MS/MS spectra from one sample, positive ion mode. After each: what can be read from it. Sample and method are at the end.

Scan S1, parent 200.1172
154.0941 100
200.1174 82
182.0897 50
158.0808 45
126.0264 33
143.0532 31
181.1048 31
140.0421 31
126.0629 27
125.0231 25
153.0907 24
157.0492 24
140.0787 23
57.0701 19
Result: Low-mass fragments fit 57.0701 C4H9+. Observed at 0.2 min.

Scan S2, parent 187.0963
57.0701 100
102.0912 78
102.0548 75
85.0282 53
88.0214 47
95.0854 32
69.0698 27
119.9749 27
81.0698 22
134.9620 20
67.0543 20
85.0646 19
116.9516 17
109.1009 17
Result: Tentative composition C9H15O4+. Observed at 0.2 min.

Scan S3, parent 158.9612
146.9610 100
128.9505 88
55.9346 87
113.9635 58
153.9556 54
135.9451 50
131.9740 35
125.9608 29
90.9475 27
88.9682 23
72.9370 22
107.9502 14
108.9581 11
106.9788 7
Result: Likely inorganic or metal-containing ion. Observed at 0.2 min.

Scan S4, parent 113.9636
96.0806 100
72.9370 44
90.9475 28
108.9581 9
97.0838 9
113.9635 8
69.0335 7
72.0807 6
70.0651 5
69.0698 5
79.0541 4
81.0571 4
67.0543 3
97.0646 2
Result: Probably not a sample metabolite as such: iron adduct ion, FeC2H4NO+. This scan alone may not settle the call. Observed at 0.2 min.

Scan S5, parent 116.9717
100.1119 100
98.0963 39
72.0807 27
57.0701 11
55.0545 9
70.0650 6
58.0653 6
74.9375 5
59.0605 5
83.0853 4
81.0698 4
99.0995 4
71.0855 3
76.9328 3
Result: No confident match or formula. Observed at 0.2 min.

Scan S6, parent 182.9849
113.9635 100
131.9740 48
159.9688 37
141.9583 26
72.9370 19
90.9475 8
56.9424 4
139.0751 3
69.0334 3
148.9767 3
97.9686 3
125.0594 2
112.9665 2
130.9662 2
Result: Likely inorganic or metal-containing ion. Observed at 0.2 min.

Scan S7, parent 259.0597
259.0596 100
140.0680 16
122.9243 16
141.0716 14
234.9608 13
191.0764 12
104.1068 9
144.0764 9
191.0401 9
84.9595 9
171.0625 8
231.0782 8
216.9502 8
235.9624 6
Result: Low-mass fragments fit 144.0764 C5H10N3O2+, 104.1068 C5H14NO+. Often a marker: 104.1068 (choline); isomers are possible. Observed at 0.2 min.

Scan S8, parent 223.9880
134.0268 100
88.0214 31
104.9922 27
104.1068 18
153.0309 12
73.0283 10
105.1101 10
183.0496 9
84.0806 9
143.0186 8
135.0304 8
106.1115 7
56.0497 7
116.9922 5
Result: Likely inorganic or metal-containing ion. This scan alone may not settle the call. Observed at 0.2 min.

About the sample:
Species: Alternaria
Mass spectrometer: Q Exactive
Material: fungal culture extract
Time: 3 weeks
Method: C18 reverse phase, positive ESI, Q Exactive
Extract: ethyl acetate
Title: Chemical and Genetic Fungal Diversity
Keywords: LCMS, ALTERNARIA
